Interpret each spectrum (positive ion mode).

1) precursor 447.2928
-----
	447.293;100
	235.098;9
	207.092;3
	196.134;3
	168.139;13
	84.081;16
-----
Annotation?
Small ions: 168.139 C10H18NO+, 84.081 C5H10N+. No formula scored well. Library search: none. It comes off at 16.7 min.

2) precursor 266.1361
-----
	266.136;100 C12H21NNaO4+ precursor
	248.163;1
	210.074;1
	192.063;2 C8H11NNaO3+ loss of C4H10O
	183.063;2 C7H12NaO4+ loss of C5H9N
	166.084;34 C7H13NNaO2+
	148.074;13 C7H11NNaO+
	141.052;5 C5H10NaO3+
	106.063;6 C5H9NNa+
	83.011;2 C2H4NaO2+
-----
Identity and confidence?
Tentatively Icaridin acid, CCC(C)OC(=O)N1CCCCC1CC(=O)O or a related isomer (C12H21NO4, [M+Na]+). (p = 0.58). It comes off at 16.7 min.

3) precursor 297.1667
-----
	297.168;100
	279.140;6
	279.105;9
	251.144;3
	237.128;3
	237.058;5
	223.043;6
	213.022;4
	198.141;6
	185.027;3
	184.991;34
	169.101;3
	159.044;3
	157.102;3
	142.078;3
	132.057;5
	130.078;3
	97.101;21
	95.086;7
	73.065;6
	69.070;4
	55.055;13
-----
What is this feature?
Tentative composition C14H26NaO5+. The call may need more than this one scan. It comes off at 16.7 min.

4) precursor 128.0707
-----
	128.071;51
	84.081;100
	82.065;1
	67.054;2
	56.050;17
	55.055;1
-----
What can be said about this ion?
Losses from the precursor: CO2 to 84.081. Ranked ion formulas (unconfirmed): C6H10NO2+ (score 0.88, explains 100%). If right, neutral C6H9NO2, [M+H]+. Under C6H10NO2+: peaks explained: 84.081 C5H10N+, 56.050 C3H6N+. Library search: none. It comes off at 16.7 min.

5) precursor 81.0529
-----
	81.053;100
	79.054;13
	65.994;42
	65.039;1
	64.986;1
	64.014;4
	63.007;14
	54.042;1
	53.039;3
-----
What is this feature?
Tentative composition C5H6N+. What was isolated is the M+1 isotope of that ion. It comes off at 16.7 min.

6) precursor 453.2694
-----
	175.112;2
	159.118;3
	149.096;2
	147.117;2
	145.102;3
	135.081;3
	133.102;3
	131.071;81 C6H11O3+
	121.101;3
	119.086;2
	117.091;6 C6H13O2+
	109.101;4
	107.086;4 C8H11+
	103.076;18 C5H11O2+
	99.081;2
	95.086;4
	93.070;2
	85.065;5 C5H9O+
	81.070;2
	69.070;3
	59.049;100 C3H7O+
	57.034;4
-----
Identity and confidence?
Tentative composition C21H41O10+. (p = 0.56). It comes off at 16.7 min.

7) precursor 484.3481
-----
	466.228;1
	312.254;3
	219.159;1
	161.117;15 C8H17O3+
	157.123;1
	133.086;2
	131.070;5 C6H11O3+
	117.091;5 C6H13O2+
	115.076;22 C6H11O2+
	103.076;100 C5H11O2+
	103.039;3
	101.060;10 C5H9O2+
	99.081;1
	97.065;4 C6H9O+
	89.060;2
	87.081;3
	87.044;2
	85.065;2
	73.029;1
	69.070;3
	59.049;98 C3H7O+
	57.034;4 C3H5O+
-----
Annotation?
Tentative composition C23H50NO9+. (p = 0.57). It comes off at 16.7 min.

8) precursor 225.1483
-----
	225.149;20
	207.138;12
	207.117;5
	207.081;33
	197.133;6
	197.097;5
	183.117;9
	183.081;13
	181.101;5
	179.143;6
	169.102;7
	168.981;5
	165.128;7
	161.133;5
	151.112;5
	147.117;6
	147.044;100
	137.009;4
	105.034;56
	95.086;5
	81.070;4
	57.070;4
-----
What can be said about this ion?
C13H21O3+; most likely C13H20O3 as [M+H]+. No structure assigned. It comes off at 16.7 min.

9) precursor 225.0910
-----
	225.091;58 C15H13O2+ precursor
	207.138;11
	207.117;5
	207.081;25 C15H11O+ loss of H2O
	197.133;6
	197.096;5 C14H13O+ loss of CO
	183.117;9
	183.081;14 C13H11O+ loss of C2H2O
	181.101;4
	179.143;6
	169.101;7 C13H13+ loss of C2O2
	165.127;6
	161.133;4
	155.086;4
	151.112;4
	147.117;4
	147.044;100 C9H7O2+ loss of C6H6
	123.081;4
	121.101;4
	109.065;3
	105.034;53 C7H5O+
	95.086;4
-----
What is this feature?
Tentatively 4-Hydroxychalcone, O=C(C=Cc1ccc(O)cc1)c1ccccc1 or a related isomer (C15H12O2, [M+H]+). (p = 0.62). It comes off at 16.7 min.
Structure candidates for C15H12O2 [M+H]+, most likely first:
  4-Hydroxychalcone, O=C(C=Cc1ccc(O)cc1)c1ccccc1: 22%
  6-(3-oxo-3-phenylprop-1-enyl)cyclohexa-2,4-dien-1-one, O=C(C=CC1C=CC=CC1=O)c1ccccc1: 5%
  something else: 73%

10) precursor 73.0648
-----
	73.065;57 C4H9O+ precursor
	58.042;4
	55.055;100 C4H7+ loss of H2O
	53.039;4
	53.002;2
-----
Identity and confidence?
C4H9O+; most likely C4H8O as [M+H]+. No structure assigned. (p = 0.95). It comes off at 16.8 min.
Structure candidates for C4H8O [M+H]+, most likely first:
  Butanone, CCC(C)=O: 47%
  2-methylpropanal, CC(C)C=O: 11%
  something else: 42%

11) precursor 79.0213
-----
	79.021;100 C2H7OS+ precursor
	63.998;63
	62.990;2
	62.019;5
	61.011;21 C2H5S+ loss of H2O
-----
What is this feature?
C2H6OS, seen as [M+H]+; assigned to Dimethyl sulfoxide, C[S+](C)[O-]. (p = 0.90). It comes off at 16.8 min.
Structure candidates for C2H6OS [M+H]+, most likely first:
  Dimethyl sulfoxide, C[S+](C)[O-]: 90%
  something else: 10%

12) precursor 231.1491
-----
	231.149;52 C14H19N2O+ precursor
	213.164;2
	213.128;4
	203.143;2
	189.128;2
	189.091;1
	185.133;5
	175.123;100 C11H15N2+ loss of C3H4O
	175.076;1
	173.133;2
	173.096;2
	171.117;4
	163.087;1
	161.096;1
	159.117;1
	157.101;2
	147.117;1
	145.101;2
	143.086;1
	133.101;1
	131.086;1
	119.086;1
-----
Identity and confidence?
C14H19N2O+; most likely C14H18N2O as [M+H]+. No structure assigned. (p = 0.80). It comes off at 16.8 min.

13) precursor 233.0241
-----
	233.025;43 C9H11Cl2N2O+ precursor
	215.143;9
	215.107;3
	205.159;3
	197.133;2
	191.143;3
	191.107;2
	187.148;10
	187.112;3
	177.091;3
	175.112;4
	173.133;10
	173.096;5
	159.117;6
	147.117;3
	145.101;5
	133.101;3
	131.086;4
	119.086;3
	107.086;2
	95.086;3
	72.044;100 C3H6NO+
-----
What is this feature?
Tentatively Diuron, CN(C)C(=O)Nc1ccc(Cl)c(Cl)c1 (C9H10Cl2N2O, [M+H]+). Likely class: Benzene and substituted derivatives. (p = 0.65). It comes off at 16.8 min.
Structure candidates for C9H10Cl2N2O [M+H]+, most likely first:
  Diuron, CN(C)C(=O)Nc1ccc(Cl)c(Cl)c1: 65%
  something else: 35%

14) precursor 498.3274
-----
	175.097;2
	157.086;1
	131.071;2
	117.091;2
	117.055;100 C5H9O3+
	115.076;14 C6H11O2+
	97.065;3
	91.076;1
	89.060;2
	87.044;1
	77.060;2
	74.097;2
	69.070;1
	59.049;57 C3H7O+
	57.034;2
-----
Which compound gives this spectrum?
Tentative composition C23H48NO10+. (p = 0.66). It comes off at 16.8 min.

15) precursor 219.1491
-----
	219.149;100 C13H19N2O+ precursor
	201.164;2
	201.128;3
	201.091;1
	191.143;2
	177.128;1
	173.133;4
	173.096;1
	163.112;1
	161.133;1
	159.117;5 C12H15+ loss of CH4N2O
	145.101;2 C11H13+ loss of C2H6N2O
	137.071;41 C7H9N2O+ loss of C6H10
	133.101;2
	131.086;1
	121.101;1
	119.086;2
	107.086;1
	105.070;1
	100.112;6 C6H14N+
	94.065;58 C6H8N+
	83.086;5 C6H11+
-----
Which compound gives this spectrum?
Likely 1-cyclohexyl-3-phenylurea, O=C(Nc1ccccc1)NC1CCCCC1 (C13H18N2O, [M+H]+). (p = 0.77). It comes off at 16.8 min.
Structure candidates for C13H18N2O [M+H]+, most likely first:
  1-cyclohexyl-3-phenylurea, O=C(Nc1ccccc1)NC1CCCCC1: 77%
  something else: 23%

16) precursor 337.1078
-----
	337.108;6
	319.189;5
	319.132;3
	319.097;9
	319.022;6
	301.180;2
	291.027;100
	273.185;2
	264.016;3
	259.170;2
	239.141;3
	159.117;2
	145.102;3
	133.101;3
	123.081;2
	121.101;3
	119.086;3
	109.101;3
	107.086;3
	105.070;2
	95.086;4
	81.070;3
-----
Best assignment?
Tentative composition C15H22NaO5S+. Another ion of the same compound would help confirm this. Some main peaks are unassigned, so the spectrum may be mixed. It comes off at 16.8 min.

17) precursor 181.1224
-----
	181.123;100 C11H17O2+ precursor
	166.078;8
	163.148;4
	163.112;23 C11H15O+ loss of H2O
	163.076;5
	163.039;27
	153.128;4 C10H17O+ loss of CO
	149.024;54
	145.101;7 C11H13+ loss of 2 H2O
	139.076;6 C8H11O2+ loss of C3H6
	135.117;22 C10H15+ loss of CH2O2
	135.081;12 C9H11O+ loss of C2H6O
	125.060;8 C7H9O2+ loss of C4H8
	123.081;7 C8H11O+ loss of C3H6O
	121.101;34 C9H13+ loss of C2H4O2
	121.065;5 C8H9O+ loss of C3H8O
	111.081;4 C7H11O+ loss of C4H6O
	111.044;10 C6H7O2+ loss of C5H10
	107.086;15 C8H11+ loss of C3H6O2
	95.086;8 C7H11+ loss of C4H6O2
	93.070;12 C7H9+ loss of C4H8O2
	81.070;6 C6H9+
-----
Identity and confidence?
The ion is C11H17O2+. (p = 0.99). It comes off at 16.8 min.

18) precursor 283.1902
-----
	265.180;70 C16H25O3+ loss of H2O
	265.159;82
	265.124;100
	265.085;36
	255.138;37
	251.070;61
	241.123;36
	237.164;54
	237.128;63
	223.148;73
	223.112;49
	219.175;36 C15H23O+ loss of CH2O2 + H2O
	217.159;36 C15H21O+ loss of CH6O3
	209.133;55
	195.117;46 C15H15+ loss of CH12O4
	157.101;35
	145.102;33 C11H13+
	109.101;36 C8H13+
	107.086;46 C8H11+
	95.086;49 C7H11+
	93.070;34 C7H9+
	81.070;45 C6H9+
-----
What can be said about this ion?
Tentative composition C16H27O4+. (p = 0.61). It comes off at 16.9 min.

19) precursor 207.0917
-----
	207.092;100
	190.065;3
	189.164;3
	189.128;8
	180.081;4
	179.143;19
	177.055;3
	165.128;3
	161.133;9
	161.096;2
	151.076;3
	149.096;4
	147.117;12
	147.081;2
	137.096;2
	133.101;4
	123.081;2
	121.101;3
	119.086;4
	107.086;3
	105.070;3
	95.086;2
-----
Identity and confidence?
Tentative composition C14H11N2+. The call may need more than this one scan. It comes off at 16.9 min.

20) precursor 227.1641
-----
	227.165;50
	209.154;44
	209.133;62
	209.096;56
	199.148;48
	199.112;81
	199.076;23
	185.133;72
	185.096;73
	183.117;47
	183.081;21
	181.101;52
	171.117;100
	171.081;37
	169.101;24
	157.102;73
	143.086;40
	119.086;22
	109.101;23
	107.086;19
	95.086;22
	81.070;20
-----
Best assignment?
C13H23O3+; most likely C13H22O3 as [M+H]+. No structure assigned. It comes off at 16.9 min.

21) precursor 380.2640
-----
	362.140;3
	274.180;6
	213.149;12
	173.117;12 C9H17O3+
	155.143;3
	155.107;26 C9H15O2+
	147.102;6 C7H15O3+
	133.086;11 C6H13O3+
	115.076;100 C6H11O2+
	107.049;4
	101.060;5 C5H9O2+
	97.065;8 C6H9O+
	95.086;2
	89.060;8 C4H9O2+
	87.081;7 C5H11O+
	85.065;2
	81.070;2
	71.086;3
	69.070;73 C5H9+
	59.049;6 C3H7O+
	57.070;4
	57.034;4 C3H5O+
-----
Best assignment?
C18H38NO7+; most likely C18H34O7 as [M+NH4]+. No structure assigned. (p = 0.80). It comes off at 16.9 min.

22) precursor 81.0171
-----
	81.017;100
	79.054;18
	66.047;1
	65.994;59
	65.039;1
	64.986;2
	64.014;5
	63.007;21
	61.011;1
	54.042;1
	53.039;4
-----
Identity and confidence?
Losses from the precursor: H2O to 63.007. No formula scored well. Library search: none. It comes off at 16.9 min.

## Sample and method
Instrument: Q Exactive HF
Study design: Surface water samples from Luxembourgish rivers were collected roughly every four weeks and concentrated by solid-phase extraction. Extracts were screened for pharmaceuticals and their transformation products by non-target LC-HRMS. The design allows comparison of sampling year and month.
Material: river surface water
Method: LC-HRMS Q Exactive HF, positive mode
Extract: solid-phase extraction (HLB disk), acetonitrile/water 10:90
Setting: river, Luxembourg monitoring
Dataset: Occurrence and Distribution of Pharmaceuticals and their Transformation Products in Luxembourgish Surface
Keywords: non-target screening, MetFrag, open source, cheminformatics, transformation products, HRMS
